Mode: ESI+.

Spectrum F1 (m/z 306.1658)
1) 306.164	572 C12H24N3O6+ (precursor)
2) 289.124	527
3) 288.151	118
4) 286.184	309
5) 279.918	218
6) 258.094	272
7) 247.128	300 C10H19N2O5+ loss of C2H5NO
8) 219.118	145
9) 195.116	263
10) 191.101	318 C7H15N2O4+ loss of C5H9NO2
11) 175.151	227
12) 175.101	164
13) 175.072	999 C6H11N2O4+ loss of C6H13NO2
14) 159.191	218
15) 159.063	145
16) 157.085	263 C8H13O3+ loss of C4H11N3O3
17) 147.079	554
18) 144.099	200
19) 132.102	336 C6H14NO2+ loss of C6H10N2O4
20) 129.054	118 C6H9O3+ loss of C6H15N3O3
21) 102.055	291 C4H8NO2+
22) 86.096	281 C5H12N+
Identity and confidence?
Best ion formula, uncertain: C12H24N3O6+. This scan alone may not settle the call. RT 0.8 min.
Chance of each structure for C12H23N3O6 [M+H]+: Leu-Ser-Ser, CC(C)CC(N)C(=O)NC(CO)C(=O)NC(CO)C(=O)O 13%; Ser-Ser-Ile, CCC(C)C(NC(=O)C(CO)NC(=O)C(N)CO)C(=O)O 10%; Ser-Ser-Leu, CC(C)CC(NC(=O)C(CO)NC(=O)C(N)CO)C(=O)O 10%; Ser-Leu-Ser, CC(C)CC(NC(=O)C(N)CO)C(=O)NC(CO)C(=O)O 3%; something else 64%

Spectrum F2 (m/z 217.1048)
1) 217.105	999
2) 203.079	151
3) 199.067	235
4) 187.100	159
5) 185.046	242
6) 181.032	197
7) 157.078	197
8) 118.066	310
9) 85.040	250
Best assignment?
Best ion formula, uncertain: C10H17O5+. This scan alone may not settle the call. RT 0.9 min.

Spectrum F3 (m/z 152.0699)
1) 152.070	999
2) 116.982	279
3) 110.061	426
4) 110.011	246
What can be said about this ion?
Ion C8H10NO2+, likely [M+H]+ of C8H9NO2; structure open. RT 0.9 min.

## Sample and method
Source: Homo sapiens
Acquired on: maXis
Clinical group: healthy
Material: skin swab, chest
Method: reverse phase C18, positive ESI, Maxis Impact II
Time: Week 7
Title: Lululemon clothes study
